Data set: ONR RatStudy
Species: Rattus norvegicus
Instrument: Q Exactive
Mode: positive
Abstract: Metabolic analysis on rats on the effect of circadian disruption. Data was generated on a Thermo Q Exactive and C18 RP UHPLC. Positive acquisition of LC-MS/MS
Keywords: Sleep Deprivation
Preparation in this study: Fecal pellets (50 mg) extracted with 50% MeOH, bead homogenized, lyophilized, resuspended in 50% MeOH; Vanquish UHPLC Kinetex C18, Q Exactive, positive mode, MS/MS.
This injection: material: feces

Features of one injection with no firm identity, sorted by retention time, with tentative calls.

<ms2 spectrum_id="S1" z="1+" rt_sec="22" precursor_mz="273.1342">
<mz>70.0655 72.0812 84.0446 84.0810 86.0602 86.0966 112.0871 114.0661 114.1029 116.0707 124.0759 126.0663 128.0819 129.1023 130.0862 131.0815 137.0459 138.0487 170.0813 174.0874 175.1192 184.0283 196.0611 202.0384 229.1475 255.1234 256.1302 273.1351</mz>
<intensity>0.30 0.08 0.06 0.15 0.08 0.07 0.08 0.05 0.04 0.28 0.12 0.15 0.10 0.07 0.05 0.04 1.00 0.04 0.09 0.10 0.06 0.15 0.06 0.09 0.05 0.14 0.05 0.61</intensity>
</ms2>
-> Precursor loses H2O to 255.1234. Low-mass fragments fit 116.0707 C5H10NO2+, 86.0966 C5H12N+, 86.0602 C4H8NO+, 84.0810 C5H10N+, 84.0446 C4H6NO+, 72.0812 C4H10N+, 70.0655 C4H8N+. Possible markers: 84.0810 (lysine or pipecolate immonium), 70.0655 (proline immonium). Formula candidates: C14H17N4O2+ 0.35.

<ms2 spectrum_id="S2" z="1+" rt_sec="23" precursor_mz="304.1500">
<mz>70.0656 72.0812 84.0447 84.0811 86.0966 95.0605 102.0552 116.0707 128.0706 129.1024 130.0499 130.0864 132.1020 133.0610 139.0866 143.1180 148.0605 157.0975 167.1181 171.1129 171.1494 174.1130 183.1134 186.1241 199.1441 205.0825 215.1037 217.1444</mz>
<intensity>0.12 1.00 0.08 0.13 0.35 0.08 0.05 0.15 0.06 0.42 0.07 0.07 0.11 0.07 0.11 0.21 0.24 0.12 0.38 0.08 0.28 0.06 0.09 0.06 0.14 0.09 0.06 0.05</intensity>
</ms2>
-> [M+H]+ of C12H21N3O6; a weak lead is Val-Gly-Glu, CC(C)C(N)C(=O)NCC(=O)NC(CCC(=O)O)C(=O)O or something close to it.
Ranked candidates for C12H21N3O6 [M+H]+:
Val-Gly-Glu, CC(C)C(N)C(=O)NCC(=O)NC(CCC(=O)O)C(=O)O (43%)
Gly-Val-Glu, CC(C)C(NC(=O)CN)C(=O)NC(CCC(=O)O)C(=O)O (3%)
not listed (54%)
Annotated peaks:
217.1444 = C11H21O4+
215.1037 = C9H15N2O4+
205.0825 = C7H13N2O5+
199.1441 = C10H19N2O2+
186.1241 = C8H16N3O2+
183.1134 = C9H15N2O2+
174.1130 = C8H16NO3+
171.1494 = C9H19N2O+
171.1129 = C8H15N2O2+
167.1181 = C9H15N2O+
157.0975 = C7H13N2O2+
148.0605 = C5H10NO4+
143.1180 = C7H15N2O+
139.0866 = C7H11N2O+
133.0610 = C4H9N2O3+
132.1020 = C6H14NO2+
130.0864 = C6H12NO2+
130.0499 = C5H8NO3+
129.1024 = C6H13N2O+
128.0706 = C6H10NO2+
116.0707 = C5H10NO2+
102.0552 = C4H8NO2+
95.0605 = C5H7N2+
86.0966 = C5H12N+
84.0811 = C5H10N+
84.0447 = C4H6NO+
72.0812 = C4H10N+
70.0656 = C4H8N+

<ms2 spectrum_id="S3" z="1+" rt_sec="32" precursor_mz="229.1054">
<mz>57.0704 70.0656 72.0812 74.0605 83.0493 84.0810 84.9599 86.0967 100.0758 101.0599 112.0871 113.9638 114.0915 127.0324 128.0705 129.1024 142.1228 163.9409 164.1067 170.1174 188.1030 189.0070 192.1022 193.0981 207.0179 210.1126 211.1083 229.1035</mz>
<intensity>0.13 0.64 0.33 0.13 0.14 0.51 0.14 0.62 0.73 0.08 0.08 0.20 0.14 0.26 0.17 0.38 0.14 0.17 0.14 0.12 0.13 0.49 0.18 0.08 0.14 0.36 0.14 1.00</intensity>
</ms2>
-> Low-mass fragments fit 86.0967 C5H12N+, 84.0810 C5H10N+, 74.0605 C3H8NO+, 72.0812 C4H10N+, 70.0656 C4H8N+, 57.0704 C4H9+. Possible markers: 86.0967 (leucine or isoleucine immonium), 84.0810 (lysine or pipecolate immonium), 70.0656 (proline immonium).

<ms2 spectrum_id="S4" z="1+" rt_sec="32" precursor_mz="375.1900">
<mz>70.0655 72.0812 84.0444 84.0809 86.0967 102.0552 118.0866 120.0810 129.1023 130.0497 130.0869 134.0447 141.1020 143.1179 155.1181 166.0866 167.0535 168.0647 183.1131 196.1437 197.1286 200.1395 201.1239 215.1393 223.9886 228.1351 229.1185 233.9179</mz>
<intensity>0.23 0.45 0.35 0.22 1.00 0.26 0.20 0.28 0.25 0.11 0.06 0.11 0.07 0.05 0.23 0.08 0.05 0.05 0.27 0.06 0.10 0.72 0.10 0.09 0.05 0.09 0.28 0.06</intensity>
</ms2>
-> [M+H]+ of C15H26N4O7; a weak lead is Leu-Asp-Gln, CC(C)CC(N)C(=O)NC(CC(=O)O)C(=O)NC(CCC(N)=O)C(=O)O or something close to it.
Annotated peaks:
229.1185 = C10H17N2O4+
228.1351 = C10H18N3O3+
215.1393 = C10H19N2O3+
201.1239 = C9H17N2O3+
200.1395 = C9H18N3O2+
197.1286 = C10H17N2O2+
196.1437 = C10H18N3O+
183.1131 = C9H15N2O2+
168.0647 = C8H10NO3+
166.0866 = C9H12NO2+
155.1181 = C8H15N2O+
143.1179 = C7H15N2O+
141.1020 = C7H13N2O+
134.0447 = C4H8NO4+
130.0869 = C6H12NO2+
130.0497 = C5H8NO3+
129.1023 = C6H13N2O+
120.0810 = C8H10N+
118.0866 = C5H12NO2+
102.0552 = C4H8NO2+
86.0967 = C5H12N+
84.0809 = C5H10N+
84.0444 = C4H6NO+
72.0812 = C4H10N+
70.0655 = C4H8N+

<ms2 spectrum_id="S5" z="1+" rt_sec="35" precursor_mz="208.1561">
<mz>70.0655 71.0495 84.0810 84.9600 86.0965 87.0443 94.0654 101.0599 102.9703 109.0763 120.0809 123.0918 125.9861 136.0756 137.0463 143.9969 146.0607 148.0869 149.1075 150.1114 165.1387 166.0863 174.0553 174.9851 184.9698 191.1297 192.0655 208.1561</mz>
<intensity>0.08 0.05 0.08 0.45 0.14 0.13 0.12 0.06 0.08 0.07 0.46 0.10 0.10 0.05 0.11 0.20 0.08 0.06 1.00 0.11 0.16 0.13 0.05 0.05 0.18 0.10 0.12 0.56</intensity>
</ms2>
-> Ion formula probably C10H18N5+.
Annotated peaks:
208.1561 = precursor
191.1297 = C10H15N4+
149.1075 = C9H13N2+
148.0869 = C8H10N3+
123.0918 = C7H11N2+
120.0809 = C8H10N+
109.0763 = C6H9N2+
94.0654 = C6H8N+
86.0965 = C5H12N+
84.0810 = C5H10N+
70.0655 = C4H8N+

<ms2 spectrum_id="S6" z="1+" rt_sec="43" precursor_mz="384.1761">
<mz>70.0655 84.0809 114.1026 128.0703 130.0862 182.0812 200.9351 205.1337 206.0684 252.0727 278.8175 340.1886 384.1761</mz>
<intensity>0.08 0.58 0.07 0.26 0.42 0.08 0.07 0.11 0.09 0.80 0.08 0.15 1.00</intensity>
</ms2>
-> Low-mass fragments fit 84.0809 C5H10N+, 70.0655 C4H8N+. Possible markers: 84.0809 (lysine or pipecolate immonium). Formula candidates: C17H26N3O7+ 0.13.

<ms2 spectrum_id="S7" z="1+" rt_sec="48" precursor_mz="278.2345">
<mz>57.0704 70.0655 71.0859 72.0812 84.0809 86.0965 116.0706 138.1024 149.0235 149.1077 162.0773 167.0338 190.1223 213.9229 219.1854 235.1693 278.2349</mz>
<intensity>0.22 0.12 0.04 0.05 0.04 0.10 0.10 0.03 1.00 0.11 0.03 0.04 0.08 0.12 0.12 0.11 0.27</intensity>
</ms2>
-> Low-mass fragments fit 86.0965 C5H12N+, 70.0655 C4H8N+, 57.0704 C4H9+.

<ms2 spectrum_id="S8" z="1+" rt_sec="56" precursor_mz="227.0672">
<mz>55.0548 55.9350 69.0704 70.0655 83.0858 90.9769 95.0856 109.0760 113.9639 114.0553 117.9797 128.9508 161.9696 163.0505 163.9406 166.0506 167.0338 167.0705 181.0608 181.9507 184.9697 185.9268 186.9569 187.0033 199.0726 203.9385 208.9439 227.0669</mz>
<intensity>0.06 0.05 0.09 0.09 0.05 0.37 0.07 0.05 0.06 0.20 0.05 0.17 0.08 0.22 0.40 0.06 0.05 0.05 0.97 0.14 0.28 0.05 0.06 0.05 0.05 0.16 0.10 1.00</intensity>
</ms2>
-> Precursor loses CH2O2 to 181.0608, CH2O2 + H2O to 163.0505. Low-mass fragments fit 114.0553 C5H8NO2+, 109.0760 C6H9N2+, 83.0858 C6H11+, 70.0655 C4H8N+, 69.0704 C5H9+, 55.0548 C4H7+.

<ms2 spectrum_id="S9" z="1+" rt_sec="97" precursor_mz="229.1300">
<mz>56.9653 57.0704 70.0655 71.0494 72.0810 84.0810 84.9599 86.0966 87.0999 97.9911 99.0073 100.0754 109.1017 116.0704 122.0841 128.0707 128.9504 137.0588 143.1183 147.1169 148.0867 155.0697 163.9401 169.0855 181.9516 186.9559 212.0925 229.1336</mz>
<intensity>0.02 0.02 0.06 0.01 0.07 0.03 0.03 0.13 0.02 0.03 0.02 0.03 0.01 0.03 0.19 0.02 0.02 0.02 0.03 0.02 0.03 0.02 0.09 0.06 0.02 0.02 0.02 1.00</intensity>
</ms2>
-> Low-mass fragments fit 147.1169 C11H15+, 116.0704 C5H10NO2+, 109.1017 C8H13+, 86.0966 C5H12N+, 84.0810 C5H10N+, 72.0810 C4H10N+, 70.0655 C4H8N+, 57.0704 C4H9+. Possible markers: 86.0966 (leucine or isoleucine immonium), 84.0810 (lysine or pipecolate immonium), 70.0655 (proline immonium).

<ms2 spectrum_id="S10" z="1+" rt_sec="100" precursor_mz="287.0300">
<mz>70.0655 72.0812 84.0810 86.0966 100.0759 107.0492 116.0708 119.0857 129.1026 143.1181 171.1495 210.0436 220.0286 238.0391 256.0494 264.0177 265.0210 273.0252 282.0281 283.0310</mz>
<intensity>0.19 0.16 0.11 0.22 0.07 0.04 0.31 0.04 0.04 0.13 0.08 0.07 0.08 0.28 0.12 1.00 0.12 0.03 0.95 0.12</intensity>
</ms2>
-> Low-mass fragments fit 86.0966 C5H12N+, 84.0810 C5H10N+, 72.0812 C4H10N+, 70.0655 C4H8N+. Possible markers: 86.0966 (leucine or isoleucine immonium), 70.0655 (proline immonium).

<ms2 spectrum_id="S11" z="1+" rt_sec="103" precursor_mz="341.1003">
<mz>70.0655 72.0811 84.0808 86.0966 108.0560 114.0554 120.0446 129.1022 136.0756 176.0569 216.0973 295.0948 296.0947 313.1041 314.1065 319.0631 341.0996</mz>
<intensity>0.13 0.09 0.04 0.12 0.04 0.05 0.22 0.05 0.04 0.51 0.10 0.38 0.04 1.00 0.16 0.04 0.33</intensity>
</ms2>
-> C15H13N6O4+; most likely C15H12N6O4 as [M+H]+. No structure assigned. Class: Pteridines and derivatives.
Ranked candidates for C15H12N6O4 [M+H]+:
Nc1nc2ncc(CN(C=O)c3ccc(C(=O)O)cc3)nc2c(=O)[nH]1 (44%)
Nc1nc2ncc(CNc3ccc(C(=O)C(=O)O)cc3)nc2c(=O)[nH]1 (12%)
Nc1nc2ncc(CNc3ccc(C(=O)OC=O)cc3)nc2c(=O)[nH]1 (in silico) (3%)
not listed (41%)
Annotated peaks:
341.0996 = precursor
313.1041 = C14H13N6O3+
295.0948 = C14H11N6O2+
176.0569 = C7H6N5O+
120.0446 = C7H6NO+
114.0554 = C5H8NO2+
108.0560 = C5H6N3+

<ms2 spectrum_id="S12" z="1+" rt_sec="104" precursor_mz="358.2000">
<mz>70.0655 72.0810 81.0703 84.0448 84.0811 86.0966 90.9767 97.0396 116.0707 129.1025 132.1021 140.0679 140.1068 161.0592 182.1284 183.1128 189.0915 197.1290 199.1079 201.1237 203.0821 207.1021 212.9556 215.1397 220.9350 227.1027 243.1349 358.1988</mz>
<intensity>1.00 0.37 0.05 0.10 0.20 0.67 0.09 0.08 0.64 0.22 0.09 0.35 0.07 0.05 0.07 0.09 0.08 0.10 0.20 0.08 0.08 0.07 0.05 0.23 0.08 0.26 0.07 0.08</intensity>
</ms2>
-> [M+H]+ of C16H27N3O6; a weak lead is Ile-Glu-Pro, CCC(C)C(N)C(=O)NC(CCC(=O)O)C(=O)N1CCCC1C(=O)O or something close to it. Class: Carboxylic acids and derivatives.
Ranked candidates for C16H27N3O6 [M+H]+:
Glu-Leu-Pro, CC(C)CC(NC(=O)C(N)CCC(=O)O)C(=O)N1CCCC1C(=O)O (9%)
Ile-Glu-Pro, CCC(C)C(N)C(=O)NC(CCC(=O)O)C(=O)N1CCCC1C(=O)O (5%)
Leu-Glu-Pro, CC(C)CC(N)C(=O)NC(CCC(=O)O)C(=O)N1CCCC1C(=O)O (4%)
Glu-Ile-Pro, CCC(C)C(NC(=O)C(N)CCC(=O)O)C(=O)N1CCCC1C(=O)O (3%)
not listed (79%)
Annotated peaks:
358.1988 = precursor
243.1349 = C11H19N2O4+
227.1027 = C10H15N2O4+
215.1397 = C10H19N2O3+
207.1021 = C12H15O3+
201.1237 = C9H17N2O3+
199.1079 = C9H15N2O3+
197.1290 = C10H17N2O2+
189.0915 = C12H13O2+
183.1128 = C9H15N2O2+
182.1284 = C9H16N3O+
161.0592 = C10H9O2+
140.1068 = C8H14NO+
132.1021 = C6H14NO2+
129.1025 = C6H13N2O+
116.0707 = C5H10NO2+
97.0396 = C4H5N2O+
86.0966 = C5H12N+
84.0811 = C5H10N+
84.0448 = C4H6NO+
81.0703 = C6H9+
72.0810 = C4H10N+
70.0655 = C4H8N+

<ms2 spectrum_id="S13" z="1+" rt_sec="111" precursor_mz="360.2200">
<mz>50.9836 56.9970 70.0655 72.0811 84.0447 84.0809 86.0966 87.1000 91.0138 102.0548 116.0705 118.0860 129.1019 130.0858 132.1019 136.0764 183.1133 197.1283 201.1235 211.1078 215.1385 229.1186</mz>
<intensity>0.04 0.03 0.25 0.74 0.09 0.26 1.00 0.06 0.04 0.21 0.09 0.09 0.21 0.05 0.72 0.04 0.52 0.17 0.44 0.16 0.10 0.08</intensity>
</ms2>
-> Low-mass fragments fit 118.0860 C5H12NO2+, 116.0705 C5H10NO2+, 102.0548 C4H8NO2+, 86.0966 C5H12N+, 84.0809 C5H10N+, 84.0447 C4H6NO+, 72.0811 C4H10N+, 70.0655 C4H8N+. Possible markers: 86.0966 (leucine or isoleucine immonium), 84.0809 (lysine or pipecolate immonium), 70.0655 (proline immonium).

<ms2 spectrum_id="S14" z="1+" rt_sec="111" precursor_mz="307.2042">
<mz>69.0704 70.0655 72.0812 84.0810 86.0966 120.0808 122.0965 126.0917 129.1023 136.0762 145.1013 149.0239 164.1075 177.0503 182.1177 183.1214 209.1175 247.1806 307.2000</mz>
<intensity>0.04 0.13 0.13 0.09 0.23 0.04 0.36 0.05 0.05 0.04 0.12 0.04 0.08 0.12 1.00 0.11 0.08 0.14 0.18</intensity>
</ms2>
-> Ion formula probably C17H27N2O3+.
Annotated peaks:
307.2000 = precursor
247.1806 = C15H23N2O+
209.1175 = C12H17O3+
182.1177 = C10H16NO2+
164.1075 = C10H14NO+
149.0239 = C8H5O3+
145.1013 = C11H13+
136.0762 = C8H10NO+
129.1023 = C6H13N2O+
126.0917 = C7H12NO+
122.0965 = C8H12N+
120.0808 = C8H10N+
86.0966 = C5H12N+
84.0810 = C5H10N+
72.0812 = C4H10N+
70.0655 = C4H8N+

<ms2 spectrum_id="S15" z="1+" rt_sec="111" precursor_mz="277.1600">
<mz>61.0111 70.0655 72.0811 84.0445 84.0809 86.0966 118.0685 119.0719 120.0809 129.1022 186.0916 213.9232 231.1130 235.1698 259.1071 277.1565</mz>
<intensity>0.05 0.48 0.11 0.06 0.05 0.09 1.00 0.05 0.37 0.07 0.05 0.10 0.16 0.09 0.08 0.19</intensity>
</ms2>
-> Ion formula probably C12H25N2O3S+. Class: Carboxylic acids and derivatives.
Annotated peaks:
277.1565 = precursor
129.1022 = C6H13N2O+
120.0809 = C8H10N+
118.0685 = C5H12NS+
86.0966 = C5H12N+
84.0809 = C5H10N+
84.0445 = C4H6NO+
72.0811 = C4H10N+
70.0655 = C4H8N+
61.0111 = C2H5S+

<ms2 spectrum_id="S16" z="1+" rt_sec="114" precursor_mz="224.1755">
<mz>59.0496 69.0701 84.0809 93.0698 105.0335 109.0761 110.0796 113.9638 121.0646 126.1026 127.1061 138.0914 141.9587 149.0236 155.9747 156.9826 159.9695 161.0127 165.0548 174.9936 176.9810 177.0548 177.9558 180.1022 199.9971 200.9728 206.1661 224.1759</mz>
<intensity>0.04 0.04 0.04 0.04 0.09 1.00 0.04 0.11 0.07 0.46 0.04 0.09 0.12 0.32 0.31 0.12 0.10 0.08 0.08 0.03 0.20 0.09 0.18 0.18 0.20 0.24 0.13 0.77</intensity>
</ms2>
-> C12H22N3O+; most likely C12H21N3O as [M+H]+. No structure assigned.

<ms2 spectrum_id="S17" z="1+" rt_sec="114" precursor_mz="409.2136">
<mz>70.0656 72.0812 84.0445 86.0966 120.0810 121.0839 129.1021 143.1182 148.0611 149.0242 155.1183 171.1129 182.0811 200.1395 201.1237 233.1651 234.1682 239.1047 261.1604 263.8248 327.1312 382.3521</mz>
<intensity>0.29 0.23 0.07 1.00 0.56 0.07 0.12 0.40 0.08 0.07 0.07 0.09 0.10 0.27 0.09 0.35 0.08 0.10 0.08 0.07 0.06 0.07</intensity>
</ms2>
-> Low-mass fragments fit 120.0810 C8H10N+, 86.0966 C5H12N+, 84.0445 C4H6NO+, 72.0812 C4H10N+, 70.0656 C4H8N+. Possible markers: 120.0810 (phenylalanine immonium), 86.0966 (leucine or isoleucine immonium), 70.0656 (proline immonium).

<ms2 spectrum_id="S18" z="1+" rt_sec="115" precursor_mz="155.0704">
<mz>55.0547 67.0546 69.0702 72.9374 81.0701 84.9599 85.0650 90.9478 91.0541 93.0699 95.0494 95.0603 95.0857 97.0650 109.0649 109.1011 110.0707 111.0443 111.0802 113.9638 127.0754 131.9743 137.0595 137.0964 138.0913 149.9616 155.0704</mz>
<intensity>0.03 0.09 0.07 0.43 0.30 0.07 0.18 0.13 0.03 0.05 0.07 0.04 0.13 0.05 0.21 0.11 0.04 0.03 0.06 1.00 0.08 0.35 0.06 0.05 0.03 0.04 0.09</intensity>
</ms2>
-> Composition C8H11O3+; not identified further. Possibly formed in the source. Some main peaks are unassigned, so the spectrum may be mixed.

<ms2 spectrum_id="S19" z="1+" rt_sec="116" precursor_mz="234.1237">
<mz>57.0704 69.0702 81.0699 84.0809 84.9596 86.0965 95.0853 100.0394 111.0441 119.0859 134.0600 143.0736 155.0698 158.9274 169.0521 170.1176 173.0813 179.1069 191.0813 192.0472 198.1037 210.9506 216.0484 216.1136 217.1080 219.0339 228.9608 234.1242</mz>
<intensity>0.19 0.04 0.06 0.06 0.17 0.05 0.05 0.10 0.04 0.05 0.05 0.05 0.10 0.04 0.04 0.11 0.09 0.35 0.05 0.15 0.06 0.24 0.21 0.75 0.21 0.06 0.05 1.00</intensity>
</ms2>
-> C12H16N3O2+; most likely C12H15N3O2 as [M+H]+. No structure assigned.
Annotated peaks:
234.1242 = precursor
216.1136 = C12H14N3O+
198.1037 = C12H12N3+
191.0813 = C10H11N2O2+
179.1069 = C11H15O2+
155.0698 = C6H9N3O2+•
134.0600 = C8H8NO+
119.0859 = C9H11+
111.0441 = C6H7O2+
100.0394 = C4H6NO2+
95.0853 = C7H11+
86.0965 = C5H12N+
84.0809 = C5H10N+
81.0699 = C6H9+
69.0702 = C5H9+
57.0704 = C4H9+
